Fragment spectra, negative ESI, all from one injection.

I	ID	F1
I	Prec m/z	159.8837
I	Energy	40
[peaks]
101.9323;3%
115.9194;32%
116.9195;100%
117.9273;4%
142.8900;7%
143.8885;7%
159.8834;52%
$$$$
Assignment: Likely inorganic or metal-containing ion. Estimated probability 0.80. The spectrum may be mixed. tR 976 s.

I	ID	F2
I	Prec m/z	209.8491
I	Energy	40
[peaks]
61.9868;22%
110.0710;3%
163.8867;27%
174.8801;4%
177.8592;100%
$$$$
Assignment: Likely inorganic or metal-containing ion. Estimated probability 0.80. The spectrum may be mixed. tR 976 s.

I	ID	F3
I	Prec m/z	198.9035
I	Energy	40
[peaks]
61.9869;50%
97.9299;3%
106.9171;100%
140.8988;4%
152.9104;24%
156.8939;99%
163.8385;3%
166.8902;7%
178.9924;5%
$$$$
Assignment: Likely inorganic or metal-containing ion. Estimated probability 0.80. The spectrum may be mixed. tR 977 s.

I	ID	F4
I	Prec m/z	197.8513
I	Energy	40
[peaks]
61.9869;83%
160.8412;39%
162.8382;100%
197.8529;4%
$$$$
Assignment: Likely inorganic or metal-containing ion. This scan alone may not settle the call. Estimated probability 0.78. The spectrum may be mixed. tR 977 s.

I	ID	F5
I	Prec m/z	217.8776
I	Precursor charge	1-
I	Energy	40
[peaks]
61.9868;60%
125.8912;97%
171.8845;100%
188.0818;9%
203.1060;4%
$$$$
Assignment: Likely inorganic or metal-containing ion. Estimated probability 0.80. tR 978 s.

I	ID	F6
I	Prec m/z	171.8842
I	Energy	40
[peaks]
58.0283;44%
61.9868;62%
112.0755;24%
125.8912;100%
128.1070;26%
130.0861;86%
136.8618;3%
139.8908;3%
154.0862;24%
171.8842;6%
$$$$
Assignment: Likely inorganic or metal-containing ion. This scan alone may not settle the call. Estimated probability 0.78. The spectrum may be mixed. tR 978 s.

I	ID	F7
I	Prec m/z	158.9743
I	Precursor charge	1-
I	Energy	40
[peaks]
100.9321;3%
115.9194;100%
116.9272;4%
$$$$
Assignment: Likely inorganic or metal-containing ion. Estimated probability 0.80. tR 979 s.

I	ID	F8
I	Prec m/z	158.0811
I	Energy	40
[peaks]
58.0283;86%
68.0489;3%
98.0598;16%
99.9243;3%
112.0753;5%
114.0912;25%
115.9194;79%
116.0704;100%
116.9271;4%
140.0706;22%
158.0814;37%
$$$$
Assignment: Losses from the precursor: H2O to 140.0706, C2H2O to 116.0704, CO2 to 114.0912, C2H4O2 to 98.0598. No formula scored well. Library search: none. tR 980 s.

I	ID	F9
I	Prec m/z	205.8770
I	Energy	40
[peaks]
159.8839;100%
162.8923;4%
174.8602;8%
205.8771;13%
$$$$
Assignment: Likely inorganic or metal-containing ion. Estimated probability 0.80. tR 981 s.

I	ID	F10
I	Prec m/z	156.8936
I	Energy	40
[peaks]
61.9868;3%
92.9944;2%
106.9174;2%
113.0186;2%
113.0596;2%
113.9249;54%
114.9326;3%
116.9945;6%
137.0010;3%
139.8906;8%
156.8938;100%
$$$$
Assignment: Likely inorganic or metal-containing ion. Estimated probability 0.80. tR 982 s.

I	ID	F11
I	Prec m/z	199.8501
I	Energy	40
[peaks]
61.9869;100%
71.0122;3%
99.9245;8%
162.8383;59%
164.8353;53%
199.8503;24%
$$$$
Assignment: Likely inorganic or metal-containing ion. This scan alone may not settle the call. Estimated probability 0.78. The spectrum may be mixed. tR 982 s.

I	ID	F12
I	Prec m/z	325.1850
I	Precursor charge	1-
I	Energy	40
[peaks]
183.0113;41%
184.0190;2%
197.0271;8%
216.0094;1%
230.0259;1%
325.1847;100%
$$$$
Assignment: [M-H]- of C18H30O3S; a weak lead is 4-dodecan-6-ylbenzenesulfonic acid, CCCCCCC(CCCCC)c1ccc(S(=O)(=O)O)cc1 or something close to it. Likely class: Benzene and substituted derivatives. Estimated probability 0.52. tR 982 s.
Peak formulas, by exact mass: 183.0113 = C8H7O3S-; 197.0271 = C9H9O3S-; 325.1847 = C18H29O3S- precursor
Ranked candidates for C18H30O3S [M-H]-: 4-dodecan-3-ylbenzenesulfonic acid, CCCCCCCCCC(CC)c1ccc(S(=O)(=O)O)cc1 0.30; 4-dodecan-2-ylbenzenesulfonic acid, CCCCCCCCCCC(C)c1ccc(S(=O)(=O)O)cc1 0.09; 4-dodecan-6-ylbenzenesulfonic acid, CCCCCCC(CCCCC)c1ccc(S(=O)(=O)O)cc1 0.03; 4-(4,6,8-trimethylnonan-3-yl)benzenesulfonic acid, CCC(c1ccc(S(=O)(=O)O)cc1)C(C)CC(C)CC(C)C 0.03; not listed 0.55

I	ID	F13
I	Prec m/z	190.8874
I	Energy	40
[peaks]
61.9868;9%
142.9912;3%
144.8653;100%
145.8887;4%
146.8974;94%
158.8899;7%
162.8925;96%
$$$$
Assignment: Likely inorganic or metal-containing ion. Estimated probability 0.80. The spectrum may be mixed. tR 983 s.

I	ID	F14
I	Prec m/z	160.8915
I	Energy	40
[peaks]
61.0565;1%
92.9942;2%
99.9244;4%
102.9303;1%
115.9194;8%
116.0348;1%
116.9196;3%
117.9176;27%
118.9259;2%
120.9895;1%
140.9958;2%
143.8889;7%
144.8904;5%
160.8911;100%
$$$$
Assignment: Likely inorganic or metal-containing ion. Estimated probability 0.80. tR 983 s.

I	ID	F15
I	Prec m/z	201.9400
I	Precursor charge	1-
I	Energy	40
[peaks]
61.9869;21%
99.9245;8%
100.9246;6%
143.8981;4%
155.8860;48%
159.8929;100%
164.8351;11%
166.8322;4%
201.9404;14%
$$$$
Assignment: Likely inorganic or metal-containing ion. Estimated probability 0.80. The spectrum may be mixed. tR 983 s.

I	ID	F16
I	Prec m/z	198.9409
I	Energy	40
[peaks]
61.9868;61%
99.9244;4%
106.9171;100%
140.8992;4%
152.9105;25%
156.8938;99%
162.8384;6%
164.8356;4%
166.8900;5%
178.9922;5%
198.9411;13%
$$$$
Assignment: Likely inorganic or metal-containing ion. Estimated probability 0.80. The spectrum may be mixed. tR 983 s.

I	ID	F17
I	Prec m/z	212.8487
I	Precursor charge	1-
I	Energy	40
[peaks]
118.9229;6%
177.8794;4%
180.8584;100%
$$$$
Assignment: Likely inorganic or metal-containing ion. Estimated probability 0.80. tR 984 s.

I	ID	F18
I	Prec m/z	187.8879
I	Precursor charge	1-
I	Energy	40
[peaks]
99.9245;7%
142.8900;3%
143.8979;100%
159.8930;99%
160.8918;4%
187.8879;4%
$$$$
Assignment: Likely inorganic or metal-containing ion. Estimated probability 0.80. tR 984 s.

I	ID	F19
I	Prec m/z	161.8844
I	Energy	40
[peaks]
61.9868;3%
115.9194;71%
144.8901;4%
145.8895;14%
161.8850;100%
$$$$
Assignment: Likely inorganic or metal-containing ion. Estimated probability 0.80. The spectrum may be mixed. tR 984 s.

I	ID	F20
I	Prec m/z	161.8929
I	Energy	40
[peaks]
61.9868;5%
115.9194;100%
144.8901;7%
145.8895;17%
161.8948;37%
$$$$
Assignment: Likely inorganic or metal-containing ion. Estimated probability 0.80. The spectrum may be mixed. tR 985 s.

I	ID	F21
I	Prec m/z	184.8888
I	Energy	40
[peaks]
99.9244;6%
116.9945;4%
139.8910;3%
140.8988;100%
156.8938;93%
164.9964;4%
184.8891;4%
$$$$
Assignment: Likely inorganic or metal-containing ion. Estimated probability 0.80. tR 985 s.

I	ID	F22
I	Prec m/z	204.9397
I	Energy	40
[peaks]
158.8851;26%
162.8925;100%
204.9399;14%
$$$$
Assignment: Likely inorganic or metal-containing ion. Estimated probability 0.80. tR 986 s.

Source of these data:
Organism or sample type: Mus musculus
Acquired on: Thermo Q Exactive Plus Orbitrap
Genotype: Fgf21 floxed control (wild type)
Method: negative ion mode, reversed phase C18
Time: 8 weeks post-surgery
Material: heart
Treatment: sham surgery (control)
This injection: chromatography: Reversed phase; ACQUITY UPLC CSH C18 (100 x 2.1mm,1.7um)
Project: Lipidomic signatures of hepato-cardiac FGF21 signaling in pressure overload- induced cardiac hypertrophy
